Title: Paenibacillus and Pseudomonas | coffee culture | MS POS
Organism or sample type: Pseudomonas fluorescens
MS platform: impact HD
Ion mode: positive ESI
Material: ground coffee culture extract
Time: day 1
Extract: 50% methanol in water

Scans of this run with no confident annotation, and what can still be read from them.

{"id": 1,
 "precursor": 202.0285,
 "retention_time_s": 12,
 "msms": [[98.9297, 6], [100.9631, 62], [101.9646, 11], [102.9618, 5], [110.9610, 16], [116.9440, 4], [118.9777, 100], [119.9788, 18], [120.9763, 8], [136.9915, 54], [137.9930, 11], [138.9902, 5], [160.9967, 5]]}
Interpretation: Reads as inorganic or metal-containing ion. (p = 0.80)

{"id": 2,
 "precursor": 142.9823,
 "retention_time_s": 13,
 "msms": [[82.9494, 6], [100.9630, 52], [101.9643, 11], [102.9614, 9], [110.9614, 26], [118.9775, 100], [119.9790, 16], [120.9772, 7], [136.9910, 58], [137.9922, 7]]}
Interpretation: Reads as inorganic or metal-containing ion. (p = 0.80)

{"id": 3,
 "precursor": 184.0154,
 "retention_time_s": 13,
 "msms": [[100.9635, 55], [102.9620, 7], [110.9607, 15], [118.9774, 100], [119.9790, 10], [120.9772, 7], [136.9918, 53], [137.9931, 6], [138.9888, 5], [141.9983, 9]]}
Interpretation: Reads as inorganic or metal-containing ion. (p = 0.80)

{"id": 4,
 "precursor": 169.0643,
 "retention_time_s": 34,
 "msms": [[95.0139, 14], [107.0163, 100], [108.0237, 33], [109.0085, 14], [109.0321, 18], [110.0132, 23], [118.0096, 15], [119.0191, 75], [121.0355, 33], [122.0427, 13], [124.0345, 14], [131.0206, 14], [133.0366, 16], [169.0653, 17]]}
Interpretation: No formula scored well. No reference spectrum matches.

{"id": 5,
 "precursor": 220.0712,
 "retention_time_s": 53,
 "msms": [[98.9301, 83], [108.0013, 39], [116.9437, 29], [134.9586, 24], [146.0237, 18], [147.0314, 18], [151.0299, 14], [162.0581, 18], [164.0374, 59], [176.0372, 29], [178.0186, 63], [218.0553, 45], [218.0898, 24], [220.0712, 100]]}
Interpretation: Ion C10H10N3O3+, likely [M+H]+ of C10H9N3O3; structure open. Some main peaks are unassigned, so the spectrum may be mixed.

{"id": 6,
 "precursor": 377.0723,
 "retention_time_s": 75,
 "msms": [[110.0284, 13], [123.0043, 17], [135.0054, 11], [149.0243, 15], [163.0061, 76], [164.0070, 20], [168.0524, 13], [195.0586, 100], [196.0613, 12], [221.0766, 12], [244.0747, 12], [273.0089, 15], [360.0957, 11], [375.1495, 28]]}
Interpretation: No formula scored well. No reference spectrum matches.

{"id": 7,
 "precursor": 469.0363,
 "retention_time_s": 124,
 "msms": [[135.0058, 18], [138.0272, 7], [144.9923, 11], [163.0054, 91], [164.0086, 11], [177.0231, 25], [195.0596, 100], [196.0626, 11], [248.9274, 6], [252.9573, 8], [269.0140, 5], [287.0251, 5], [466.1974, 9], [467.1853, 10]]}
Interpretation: Tentative formulas, best first: C13H19N4O9P2S+ 0.10; C16H18N2NaO9S2+ 0.09. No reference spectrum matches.

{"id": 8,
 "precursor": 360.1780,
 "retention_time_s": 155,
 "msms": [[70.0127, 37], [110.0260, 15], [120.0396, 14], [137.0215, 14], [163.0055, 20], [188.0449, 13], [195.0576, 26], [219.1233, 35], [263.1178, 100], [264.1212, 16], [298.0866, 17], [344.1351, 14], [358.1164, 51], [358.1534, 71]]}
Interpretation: Probably not a sample metabolite as such: calcium adduct ion, CaC12H31N3O5Na+. (p = 0.58)

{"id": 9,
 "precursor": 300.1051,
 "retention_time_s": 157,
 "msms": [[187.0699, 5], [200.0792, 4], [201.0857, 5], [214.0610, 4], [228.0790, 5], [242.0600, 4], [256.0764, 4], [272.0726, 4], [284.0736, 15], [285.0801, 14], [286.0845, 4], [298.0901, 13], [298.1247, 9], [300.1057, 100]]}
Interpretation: Neutral losses: C2H4 to 272.0726. No formula scored well. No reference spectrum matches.

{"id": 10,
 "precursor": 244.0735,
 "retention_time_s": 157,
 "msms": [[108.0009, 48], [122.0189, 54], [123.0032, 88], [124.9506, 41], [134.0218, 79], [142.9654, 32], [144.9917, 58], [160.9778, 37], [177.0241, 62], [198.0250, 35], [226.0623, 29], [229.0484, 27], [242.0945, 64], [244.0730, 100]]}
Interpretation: Neutral losses: H2O to 226.0623. No formula scored well. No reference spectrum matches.

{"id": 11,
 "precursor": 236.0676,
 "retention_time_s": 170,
 "msms": [[108.0006, 8], [120.0032, 31], [122.0188, 17], [133.0135, 22], [134.0210, 9], [144.0441, 11, "C9H6NO+ (loss of CH4N2O3)"], [146.0244, 16], [147.0315, 41, "C8H5NO2+•"], [148.0034, 100], [148.0396, 39, "C8H6NO2+ (loss of C2H4N2O2)"], [149.0108, 33], [162.0578, 55], [172.0437, 30], [190.0569, 95]]}
Interpretation: Ion formula probably C10H10N3O4+. This spectrum alone may not be enough to confirm it. (p = 0.57)

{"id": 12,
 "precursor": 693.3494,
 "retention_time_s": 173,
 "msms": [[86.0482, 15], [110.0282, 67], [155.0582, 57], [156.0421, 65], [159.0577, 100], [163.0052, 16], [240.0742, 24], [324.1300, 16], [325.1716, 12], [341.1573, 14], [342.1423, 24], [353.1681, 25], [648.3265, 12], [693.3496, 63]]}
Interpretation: Neutral losses: CH3NO to 648.3265. No formula scored well. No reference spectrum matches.

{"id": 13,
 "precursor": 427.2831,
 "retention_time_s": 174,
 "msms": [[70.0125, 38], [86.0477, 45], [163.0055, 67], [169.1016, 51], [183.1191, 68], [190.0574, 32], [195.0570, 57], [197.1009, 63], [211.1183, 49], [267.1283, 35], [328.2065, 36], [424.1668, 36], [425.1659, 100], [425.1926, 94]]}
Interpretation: By mass alone: 169.1016 C13H13+. No formula scored well. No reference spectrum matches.

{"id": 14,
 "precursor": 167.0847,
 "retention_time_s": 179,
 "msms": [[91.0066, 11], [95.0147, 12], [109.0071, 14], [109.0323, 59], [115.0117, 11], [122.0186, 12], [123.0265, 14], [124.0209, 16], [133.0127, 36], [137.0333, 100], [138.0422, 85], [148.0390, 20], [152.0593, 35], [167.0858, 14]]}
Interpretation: No formula scored well. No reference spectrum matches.

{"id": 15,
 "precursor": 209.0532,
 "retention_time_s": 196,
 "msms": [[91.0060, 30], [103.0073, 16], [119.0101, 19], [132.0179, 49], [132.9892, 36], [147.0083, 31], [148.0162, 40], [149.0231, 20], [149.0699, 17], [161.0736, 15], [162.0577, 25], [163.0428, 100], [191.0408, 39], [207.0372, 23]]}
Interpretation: Neutral losses: H2O to 191.0408. No formula scored well. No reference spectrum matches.
